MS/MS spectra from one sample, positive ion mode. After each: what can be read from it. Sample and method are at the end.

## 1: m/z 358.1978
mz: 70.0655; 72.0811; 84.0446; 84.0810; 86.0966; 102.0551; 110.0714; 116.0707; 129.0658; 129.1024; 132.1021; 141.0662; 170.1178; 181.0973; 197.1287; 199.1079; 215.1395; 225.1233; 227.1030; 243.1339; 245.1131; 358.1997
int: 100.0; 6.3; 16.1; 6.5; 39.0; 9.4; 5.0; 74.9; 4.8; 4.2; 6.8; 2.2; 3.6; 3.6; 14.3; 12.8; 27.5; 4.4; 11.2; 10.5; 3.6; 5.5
ann: C4H8N+; C4H10N+; C4H6NO+; C5H10N+; C5H12N+; C4H8NO2+; C5H8N3+; C5H10NO2+; C5H9N2O2+; C6H13N2O+; C6H14NO2+; -; -; -; C10H17N2O2+; C9H15N2O3+; C10H19N2O3+; C11H17N2O3+; C10H15N2O4+; C11H19N2O4+; -; C16H28N3O6+ (precursor)
Call: [M+H]+ of C16H27N3O6; a weak lead is Ile-Glu-Pro, CCC(C)C(N)C(=O)NC(CCC(=O)O)C(=O)N1CCCC1C(=O)O or something close to it. Class: Carboxylic acids and derivatives. Retention time: 460 s.
Ranked candidates for C16H27N3O6 [M+H]+: 0.09 Glu-Leu-Pro, CC(C)CC(NC(=O)C(N)CCC(=O)O)C(=O)N1CCCC1C(=O)O; 0.05 Ile-Glu-Pro, CCC(C)C(N)C(=O)NC(CCC(=O)O)C(=O)N1CCCC1C(=O)O; 0.04 Leu-Glu-Pro, CC(C)CC(N)C(=O)NC(CCC(=O)O)C(=O)N1CCCC1C(=O)O; 0.03 Glu-Ile-Pro, CCC(C)C(NC(=O)C(N)CCC(=O)O)C(=O)N1CCCC1C(=O)O; 0.79 other

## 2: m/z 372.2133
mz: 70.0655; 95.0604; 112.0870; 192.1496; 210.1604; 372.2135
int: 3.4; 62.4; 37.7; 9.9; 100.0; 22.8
ann: -; C5H7N2+; C5H10N3+; C11H18N3+; C11H20N3O+; C17H30N3O6+ (precursor)
Call: Ion C17H30N3O6+, likely [M+H]+ of C17H29N3O6; structure open. Retention time: 456 s.
Ranked candidates for C17H29N3O6 [M+H]+: 0.13 CCCCCC(=O)NCCc1cncn1C1OC(CO)C(O)C(O)C1O (in silico); 0.87 other

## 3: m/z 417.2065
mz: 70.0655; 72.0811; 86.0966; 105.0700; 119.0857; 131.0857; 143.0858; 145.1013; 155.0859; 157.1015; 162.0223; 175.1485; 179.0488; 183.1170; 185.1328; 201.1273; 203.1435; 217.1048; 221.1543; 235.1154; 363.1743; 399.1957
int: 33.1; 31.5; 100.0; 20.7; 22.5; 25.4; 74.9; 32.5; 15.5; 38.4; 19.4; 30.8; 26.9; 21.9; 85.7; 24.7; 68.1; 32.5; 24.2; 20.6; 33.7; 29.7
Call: Formula candidates: C19H33N2O6S+, score 0.47. Precursor loses H2O to 399.1957, 3 H2O to 363.1743. Small ions: 157.1015 C12H13+, 155.0859 C12H11+, 145.1013 C11H13+, 143.0858 C11H11+, 131.0857 C10H11+, 119.0857 C9H11+, 105.0700 C8H9+, 86.0966 C5H12N+, 72.0811 C4H10N+, 70.0655 C4H8N+. Retention time: 463 s.

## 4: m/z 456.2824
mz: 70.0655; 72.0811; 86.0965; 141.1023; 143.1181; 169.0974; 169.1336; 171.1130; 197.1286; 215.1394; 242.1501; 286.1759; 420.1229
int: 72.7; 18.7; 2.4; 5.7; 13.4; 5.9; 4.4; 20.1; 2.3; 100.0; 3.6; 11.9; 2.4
ann: C4H8N+; C4H10N+; -; C7H13N2O+; C7H15N2O+; C8H13N2O2+; C9H17N2O+; C8H15N2O2+; -; C10H19N2O3+; -; C13H24N3O4+; -
Call: [M+H]+ of C21H37N5O6; a weak lead is CC(N)C(=O)NC(C)C(=O)N1CCCC1C(=O)NC(C(=O)NC(C(=O)O)C(C)C)C(C)C or something close to it. Class: Polypeptides. Retention time: 459 s.

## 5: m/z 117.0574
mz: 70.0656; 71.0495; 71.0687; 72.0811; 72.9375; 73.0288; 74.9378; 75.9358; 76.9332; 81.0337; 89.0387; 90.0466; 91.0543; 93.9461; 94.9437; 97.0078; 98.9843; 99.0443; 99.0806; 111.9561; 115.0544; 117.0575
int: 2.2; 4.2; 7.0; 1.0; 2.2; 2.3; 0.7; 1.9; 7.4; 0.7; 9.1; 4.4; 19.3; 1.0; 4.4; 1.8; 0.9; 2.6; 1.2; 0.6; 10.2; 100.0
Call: Precursor loses HCN to 90.0466. Small ions: 89.0387 C7H5+. Retention time: 448 s.

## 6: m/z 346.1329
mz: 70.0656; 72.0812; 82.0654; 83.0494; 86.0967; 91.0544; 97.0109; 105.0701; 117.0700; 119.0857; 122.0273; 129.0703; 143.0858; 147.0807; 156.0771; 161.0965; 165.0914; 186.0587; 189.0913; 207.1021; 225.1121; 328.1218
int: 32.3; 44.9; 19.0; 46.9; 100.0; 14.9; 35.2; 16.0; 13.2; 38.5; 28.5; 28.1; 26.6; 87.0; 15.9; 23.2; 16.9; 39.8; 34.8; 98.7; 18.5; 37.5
ann: C4H8N+; C4H10N+; C5H8N+; C5H7O+; C5H12N+; C7H7+; C5H5S+; C8H9+; C9H9+; C9H11+; C3H8NO2S+; C10H9+; C11H11+; C10H11O+; -; C11H13O+; C10H13O2+; C8H12NO2S+; C12H13O2+; C12H15O3+; C12H17O4+; C15H22NO5S+
Call: Ion C15H24NO6S+, likely [M+H]+ of C15H23NO6S; structure open. This scan alone may not settle the call. Retention time: 463 s.

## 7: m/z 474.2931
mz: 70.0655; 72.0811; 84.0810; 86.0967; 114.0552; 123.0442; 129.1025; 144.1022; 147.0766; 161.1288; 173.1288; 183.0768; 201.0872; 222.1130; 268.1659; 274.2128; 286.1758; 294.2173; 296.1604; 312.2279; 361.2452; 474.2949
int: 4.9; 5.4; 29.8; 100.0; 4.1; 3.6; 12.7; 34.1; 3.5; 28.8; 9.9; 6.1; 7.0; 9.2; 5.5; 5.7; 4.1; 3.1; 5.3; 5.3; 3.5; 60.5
ann: C4H8N+; C4H10N+; C5H10N+; C5H12N+; C5H8NO2+; -; C6H13N2O+; C7H14NO2+; -; C7H17N2O2+; C8H17N2O2+; C8H11N2O3+; C8H13N2O4+; C12H16NO3+; C13H22N3O3+; C13H28N3O3+; C13H24N3O4+; -; C14H22N3O4+; C16H30N3O3+; -; C21H40N5O7+ (precursor)
Call: Ion C21H40N5O7+, likely [M+H]+ of C21H39N5O7; structure open. Retention time: 464 s.

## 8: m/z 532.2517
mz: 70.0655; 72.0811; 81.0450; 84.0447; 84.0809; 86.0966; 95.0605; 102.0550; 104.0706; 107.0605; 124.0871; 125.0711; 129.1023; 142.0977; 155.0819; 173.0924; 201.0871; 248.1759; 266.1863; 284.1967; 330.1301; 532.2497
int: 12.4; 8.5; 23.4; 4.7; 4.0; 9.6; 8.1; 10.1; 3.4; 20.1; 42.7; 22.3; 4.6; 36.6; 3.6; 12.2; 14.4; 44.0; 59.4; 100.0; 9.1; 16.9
ann: C4H8N+; C4H10N+; C4H5N2+; C4H6NO+; -; C5H12N+; C5H7N2+; C4H8NO2+; -; C6H7N2+; C6H10N3+; C6H9N2O+; C6H13N2O+; C6H12N3O+; -; C7H13N2O3+; C8H13N2O4+; C14H22N3O+; C14H24N3O2+; C14H26N3O3+; C13H20N3O7+; C23H38N3O11+ (precursor)
Call: Best ion formula, uncertain: C23H38N3O11+. Retention time: 457 s.

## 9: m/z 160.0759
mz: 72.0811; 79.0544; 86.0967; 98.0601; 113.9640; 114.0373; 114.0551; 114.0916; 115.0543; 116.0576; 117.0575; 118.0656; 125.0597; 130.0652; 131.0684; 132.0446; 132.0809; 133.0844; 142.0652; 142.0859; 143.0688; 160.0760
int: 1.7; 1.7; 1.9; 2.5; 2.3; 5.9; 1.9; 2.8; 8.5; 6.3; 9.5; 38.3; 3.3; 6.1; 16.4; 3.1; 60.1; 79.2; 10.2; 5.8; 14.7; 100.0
ann: -; -; -; -; -; -; -; -; C9H7+; -; C8H7N+•; C8H8N+; -; C9H8N+; -; -; C9H10N+; -; C10H8N+; -; -; C10H10NO+ (precursor)
Call: Ion C10H10NO+, likely [M+H]+ of C10H9NO; structure open. Class: Indoles and derivatives. Retention time: 449 s.
Ranked candidates for C10H9NO [M+H]+: 0.28 Indole-3-acetaldehyde, O=CCc1c[nH]c2ccccc12; 0.72 other

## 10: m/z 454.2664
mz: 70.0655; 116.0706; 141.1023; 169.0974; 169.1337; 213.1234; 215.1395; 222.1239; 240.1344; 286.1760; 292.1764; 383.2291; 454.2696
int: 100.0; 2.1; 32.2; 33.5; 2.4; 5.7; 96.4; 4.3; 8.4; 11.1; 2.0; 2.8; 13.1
ann: C4H8N+; -; C7H13N2O+; C8H13N2O2+; -; C10H17N2O3+; C10H19N2O3+; C11H16N3O2+; C11H18N3O3+; C13H24N3O4+; -; -; C21H36N5O6+ (precursor)
Call: Likely CC(N)C(=O)N1CCCC1C(=O)NC(C)C(=O)N1CCCC1C(=O)NC(C(=O)O)C(C)C or a close isomer (C21H35N5O6, [M+H]+). Class: Polypeptides. Retention time: 452 s.
Ranked candidates for C21H35N5O6 [M+H]+: 0.75 CC(N)C(=O)N1CCCC1C(=O)NC(C)C(=O)N1CCCC1C(=O)NC(C(=O)O)C(C)C; 0.25 other

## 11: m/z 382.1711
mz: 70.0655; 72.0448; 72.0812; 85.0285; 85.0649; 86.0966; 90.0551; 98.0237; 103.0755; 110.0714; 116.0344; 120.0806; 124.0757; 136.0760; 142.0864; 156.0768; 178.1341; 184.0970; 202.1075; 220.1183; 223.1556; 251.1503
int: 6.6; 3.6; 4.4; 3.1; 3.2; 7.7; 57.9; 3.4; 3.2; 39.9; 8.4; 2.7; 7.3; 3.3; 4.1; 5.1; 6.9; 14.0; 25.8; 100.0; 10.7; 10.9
ann: C4H8N+; -; C4H10N+; -; -; C5H12N+; C3H8NO2+; -; -; -; C4H6NO3+; -; C7H10NO+; -; C7H12NO2+; -; -; C9H14NO3+; C9H16NO4+; C9H18NO5+; -; C11H23O6+
Call: [M+H]+ of C15H27NO10; a weak lead is CC(C)(COC1OC(CO)C(O)C(O)C1O)C(O)C(=O)NCCC(=O)O or something close to it. Class: Fatty Acyls. Retention time: 452 s.

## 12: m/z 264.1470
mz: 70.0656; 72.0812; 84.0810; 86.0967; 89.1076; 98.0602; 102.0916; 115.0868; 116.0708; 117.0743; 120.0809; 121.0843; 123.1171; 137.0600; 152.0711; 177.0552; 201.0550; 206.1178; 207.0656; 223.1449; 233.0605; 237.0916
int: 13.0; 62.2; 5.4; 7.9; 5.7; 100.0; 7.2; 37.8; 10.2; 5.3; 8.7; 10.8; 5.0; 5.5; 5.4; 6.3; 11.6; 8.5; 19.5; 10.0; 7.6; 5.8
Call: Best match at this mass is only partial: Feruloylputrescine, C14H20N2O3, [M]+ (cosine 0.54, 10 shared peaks). Small ions: 123.1171 C9H15+, 120.0809 C8H10N+, 116.0708 C5H10NO2+, 115.0868 C5H11N2O+, 102.0916 C5H12NO+, 98.0602 C5H8NO+, 89.1076 C4H13N2+, 86.0967 C5H12N+, 84.0810 C5H10N+, 72.0812 C4H10N+, 70.0656 C4H8N+. Retention time: 463 s.

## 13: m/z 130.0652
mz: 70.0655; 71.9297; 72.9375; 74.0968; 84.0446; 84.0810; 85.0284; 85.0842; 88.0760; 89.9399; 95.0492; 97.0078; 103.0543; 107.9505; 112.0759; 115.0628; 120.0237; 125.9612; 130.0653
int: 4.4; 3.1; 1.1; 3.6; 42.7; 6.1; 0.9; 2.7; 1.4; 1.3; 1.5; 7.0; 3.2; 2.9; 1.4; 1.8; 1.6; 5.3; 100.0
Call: Composition C9H8N+; not identified further. This scan alone may not settle the call. Retention time: 450 s.

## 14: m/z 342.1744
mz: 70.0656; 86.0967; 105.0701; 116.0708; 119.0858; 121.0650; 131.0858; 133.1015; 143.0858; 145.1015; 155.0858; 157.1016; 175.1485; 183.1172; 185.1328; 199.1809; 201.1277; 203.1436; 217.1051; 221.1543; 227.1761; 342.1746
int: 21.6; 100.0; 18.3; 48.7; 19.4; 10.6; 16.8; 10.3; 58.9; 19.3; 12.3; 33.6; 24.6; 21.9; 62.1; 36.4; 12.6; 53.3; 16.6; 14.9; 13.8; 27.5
ann: C4H8N+; C5H12N+; C8H9+; C5H10NO2+; C9H11+; C8H9O+; C10H11+; C10H13+; C11H11+; C11H13+; C12H11+; C12H13+; C13H19+; C14H15+; C14H17+; -; C14H17O+; C14H19O+; C14H17S+; C14H21O2+; -; C17H28NO4S+ (precursor)
Call: Best ion formula, uncertain: C17H28NO4S+. Retention time: 468 s.

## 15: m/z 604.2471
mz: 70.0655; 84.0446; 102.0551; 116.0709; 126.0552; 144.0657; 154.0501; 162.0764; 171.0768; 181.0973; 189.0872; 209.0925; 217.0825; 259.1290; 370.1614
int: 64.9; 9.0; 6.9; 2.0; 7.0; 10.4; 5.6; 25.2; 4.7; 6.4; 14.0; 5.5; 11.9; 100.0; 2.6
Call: Small ions: 154.0501 C7H8NO3+, 144.0657 C6H10NO3+, 126.0552 C6H8NO2+, 102.0551 C4H8NO2+, 84.0446 C4H6NO+, 70.0655 C4H8N+. Retention time: 445 s.

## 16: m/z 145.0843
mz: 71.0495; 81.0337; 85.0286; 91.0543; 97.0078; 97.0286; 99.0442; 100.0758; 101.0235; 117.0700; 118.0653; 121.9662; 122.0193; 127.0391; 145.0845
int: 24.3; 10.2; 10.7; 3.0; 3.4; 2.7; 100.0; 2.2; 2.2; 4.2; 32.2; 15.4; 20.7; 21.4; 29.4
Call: Best ion formula, uncertain: C10H10N+. The selected precursor is its M+1 isotope peak. Retention time: 454 s.

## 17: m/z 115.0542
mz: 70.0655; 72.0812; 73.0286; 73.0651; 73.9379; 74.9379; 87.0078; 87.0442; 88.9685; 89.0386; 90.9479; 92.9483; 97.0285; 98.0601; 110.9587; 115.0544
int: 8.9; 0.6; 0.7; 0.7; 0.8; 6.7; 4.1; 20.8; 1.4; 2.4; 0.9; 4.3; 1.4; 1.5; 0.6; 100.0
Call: Small ions: 89.0386 C7H5+. Retention time: 452 s.

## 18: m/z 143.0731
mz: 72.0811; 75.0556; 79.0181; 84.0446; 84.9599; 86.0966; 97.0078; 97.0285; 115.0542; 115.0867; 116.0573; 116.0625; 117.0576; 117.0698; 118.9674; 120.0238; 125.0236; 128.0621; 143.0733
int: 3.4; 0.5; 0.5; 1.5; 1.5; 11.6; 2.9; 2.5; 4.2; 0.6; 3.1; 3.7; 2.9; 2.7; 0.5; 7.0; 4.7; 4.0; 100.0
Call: Precursor loses HCN to 116.0625. Small ions: 115.0542 C9H7+. Retention time: 448 s.

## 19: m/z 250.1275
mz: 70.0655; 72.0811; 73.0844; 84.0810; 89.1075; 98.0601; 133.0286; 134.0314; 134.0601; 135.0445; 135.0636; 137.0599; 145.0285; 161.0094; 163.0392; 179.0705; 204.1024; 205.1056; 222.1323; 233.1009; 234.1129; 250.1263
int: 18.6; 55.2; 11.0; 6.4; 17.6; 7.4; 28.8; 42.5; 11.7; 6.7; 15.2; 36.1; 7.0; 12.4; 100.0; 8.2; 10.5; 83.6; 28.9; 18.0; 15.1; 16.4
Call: Best ion formula, uncertain: C13H17N2O3+. The selected precursor is its M+1 isotope peak. Retention time: 441 s.

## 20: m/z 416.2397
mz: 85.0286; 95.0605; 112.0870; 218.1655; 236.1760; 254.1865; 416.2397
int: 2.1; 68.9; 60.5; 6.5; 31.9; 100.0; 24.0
ann: -; C5H7N2+; C5H10N3+; C13H20N3+; C13H22N3O+; C13H24N3O2+; C19H34N3O7+ (precursor)
Call: Ion C19H34N3O7+, likely [M+H]+ of C19H33N3O7; structure open. Retention time: 446 s.

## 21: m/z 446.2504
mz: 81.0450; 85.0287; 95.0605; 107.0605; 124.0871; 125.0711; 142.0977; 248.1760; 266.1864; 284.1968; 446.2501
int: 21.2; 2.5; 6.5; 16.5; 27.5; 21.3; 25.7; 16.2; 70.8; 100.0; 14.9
ann: C4H5N2+; -; C5H7N2+; C6H7N2+; C6H10N3+; C6H9N2O+; C6H12N3O+; C14H22N3O+; C14H24N3O2+; C14H26N3O3+; C20H36N3O8+ (precursor)
Call: Ion C20H36N3O8+, likely [M+H]+ of C20H35N3O8; structure open. Retention time: 442 s.

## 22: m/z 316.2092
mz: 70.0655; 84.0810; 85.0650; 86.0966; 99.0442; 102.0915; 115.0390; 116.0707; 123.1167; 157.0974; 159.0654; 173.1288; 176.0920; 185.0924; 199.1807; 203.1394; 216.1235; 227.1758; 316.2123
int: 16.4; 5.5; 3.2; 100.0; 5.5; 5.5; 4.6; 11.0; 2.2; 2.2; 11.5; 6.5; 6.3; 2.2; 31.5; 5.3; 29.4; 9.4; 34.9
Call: Small ions: 116.0707 C5H10NO2+, 102.0915 C5H12NO+, 99.0442 C5H7O2+, 86.0966 C5H12N+, 84.0810 C5H10N+, 70.0655 C4H8N+. Retention time: 453 s.

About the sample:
Species: Solanum lycopersicum
MS platform: Q Exactive
This injection: material: Mesocarp; extract: methanol-water (1:1); method: Scherzo column, positive ESI, Q Exactive
Dataset: Tomato Endophyte Positive Mode
